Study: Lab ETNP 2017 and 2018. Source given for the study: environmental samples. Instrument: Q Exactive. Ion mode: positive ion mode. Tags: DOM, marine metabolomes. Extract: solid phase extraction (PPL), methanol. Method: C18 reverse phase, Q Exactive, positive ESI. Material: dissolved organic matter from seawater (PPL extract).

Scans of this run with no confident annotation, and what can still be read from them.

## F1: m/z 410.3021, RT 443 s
114.055	41	C5H8NO2+
170.154	56	C10H20NO+
196.133	82	C11H18NO2+
198.149	100	C11H20NO2+
213.160	12	C11H21N2O2+
297.149	7
315.124	7
315.159	16
323.197	47	C17H27N2O4+ (loss of C5H13N)
329.137	6
329.173	10
343.154	7
357.170	7
361.166	12
375.182	21
393.151	14
393.198	24
410.303	64	C22H40N3O4+ precursor
Assignment: Ion C22H40N3O4+, likely [M+H]+ of C22H39N3O4; structure open. Confidence 0.83.

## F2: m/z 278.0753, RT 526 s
85.065	32	C5H9O+
88.112	6	C5H14N+
96.044	24	C5H6NO+
100.076	2
110.060	5	C6H8NO+
112.076	3
117.049	1
128.071	25	C6H10NO2+
142.086	8	C7H12NO2+
148.960	5	C4H6BrO+
166.123	6	C10H16NO+
175.971	5	C5H7BrNO+
189.986	9	C6H9BrNO+ (loss of C5H12O)
198.149	68	C11H20NO2+ (loss of HBr)
278.075	100	C11H21BrNO2+ precursor
Assignment: Ion formula probably C11H21BrNO2+. Confidence 0.55.

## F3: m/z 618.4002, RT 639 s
83.098	5
87.044	42	C4H7O2+
111.045	5
121.065	30	C8H9O+
177.128	99	C12H17O+
207.102	89	C12H15O3+
219.138	10	C14H19O2+
263.164	100	C16H23O3+
401.906	6
468.894	7
527.257	6
618.397	39	C35H56NO8+ precursor
Assignment: [M+NH4]+ of C35H52O8; a weak lead is Cc1cc(CCC(=O)OCCOCCCOCCOC(=O)CCc2cc(C)c(O)c(C(C)(C)C)c2)cc(C(C)(C)C)c1O or something close to it. Likely class: Benzene and substituted derivatives. Confidence 0.52.
Ranked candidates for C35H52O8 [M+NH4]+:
Cc1cc(CCC(=O)OCCOCCCOCCOC(=O)CCc2cc(C)c(O)c(C(C)(C)C)c2)cc(C(C)(C)C)c1O 0.23
CCC(C)(C)c1cc(CCC(=O)OCCOCCOCCOC(=O)CCc2cc(C)c(O)c(C(C)(C)C)c2)cc(C)c1O (in silico) 0.07
Cc1cc(CCC(=O)OCCOCC(C)OCCOC(=O)CCc2cc(C)c(O)c(C(C)(C)C)c2)cc(C(C)(C)C)c1O 0.04
not listed 0.66

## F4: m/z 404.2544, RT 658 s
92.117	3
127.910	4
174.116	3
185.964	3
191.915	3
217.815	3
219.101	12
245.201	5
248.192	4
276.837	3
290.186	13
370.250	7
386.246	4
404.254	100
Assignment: Ranked ion formulas (unconfirmed): C22H34N3O4+ 0.87. Top candidate: [M+H]+ of C22H33N3O4. Under C22H34N3O4+: main product ions: 386.246 C22H32N3O3+, 290.186 C16H24N3O2+, 245.201 C16H25N2+, 219.101 C13H15O3+.

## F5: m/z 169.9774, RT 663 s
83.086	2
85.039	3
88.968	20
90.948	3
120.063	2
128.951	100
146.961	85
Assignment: Reads as inorganic or metal-containing ion. Confidence 0.80.

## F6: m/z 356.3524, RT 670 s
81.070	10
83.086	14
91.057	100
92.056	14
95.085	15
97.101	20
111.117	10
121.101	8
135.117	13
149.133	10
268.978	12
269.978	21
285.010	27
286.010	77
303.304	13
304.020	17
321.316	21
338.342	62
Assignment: Ion C22H46NO2+, likely [M+H]+ of C22H45NO2; structure open. Some main peaks are unassigned, so the spectrum may be mixed.

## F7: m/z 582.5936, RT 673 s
90.055	2
253.264	4	C16H33N2+
254.248	11	C16H32NO+
271.275	3
281.295	38	C18H37N2+
282.279	100	C18H36NO+
299.305	26	C18H39N2O+
309.327	4
310.310	12	C20H40NO+
327.338	3
537.535	26	C34H69N2O2+ (loss of C2H7N)
Assignment: [M+NH4]+ of C36H72N2O2; a weak lead is N-[2-(hexadecanoylamino)ethyl]octadecanamide, CCCCCCCCCCCCCCCCCC(=O)NCCNC(=O)CCCCCCCCCCCCCCC or something close to it. Confidence 0.63.
Ranked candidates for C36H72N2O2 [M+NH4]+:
N-[2-(hexadecanoylamino)ethyl]octadecanamide, CCCCCCCCCCCCCCCCCC(=O)NCCNC(=O)CCCCCCCCCCCCCCC 0.63
not listed 0.37

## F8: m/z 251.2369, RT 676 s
84.110	2
97.065	3	C6H9O+
107.086	3	C8H11+
116.939	2
121.101	3	C9H13+
125.096	15	C8H13O+
150.067	2
192.077	10
195.911	2
233.754	2
251.237	100	C17H31O+ precursor
Assignment: Ion formula probably C17H31O+. Confidence 0.82.
Ranked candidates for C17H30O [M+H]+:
3-methylcyclohexadec-5-en-1-one, CC1CC=CCCCCCCCCCCC(=O)C1 0.16
5,9,13-trimethyltetradeca-4,6-dien-3-one, CCC(=O)C=C(C)C=CCC(C)CCCC(C)C 0.12
cycloheptadec-2-en-1-one, O=C1C=CCCCCCCCCCCCCCC1 0.06
Avocadanofuran, CCCCCCCCCCCCCc1ccco1 0.04
not listed 0.62

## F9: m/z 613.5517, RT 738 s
81.070	2
83.086	3
90.055	100	C3H8NO2+
95.086	3
97.101	3
121.101	4	C9H13+
135.117	3
219.210	8	C16H27+
237.221	17	C16H29O+
258.855	2
266.247	4	C17H32NO+
294.243	4
326.269	89	C19H36NO3+
340.285	2
344.281	40	C19H38NO4+
524.571	2
Assignment: [M+NH4]+ of C36H69NO5; a weak lead is 2-(3-hexadecanoyloxyoctadecanoylamino)acetic acid, CCCCCCCCCCCCCCCC(=O)OC(CCCCCCCCCCCCCCC)CC(=O)NCC(=O)O or something close to it. Likely class: Carboxylic acids and derivatives. Confidence 0.51.
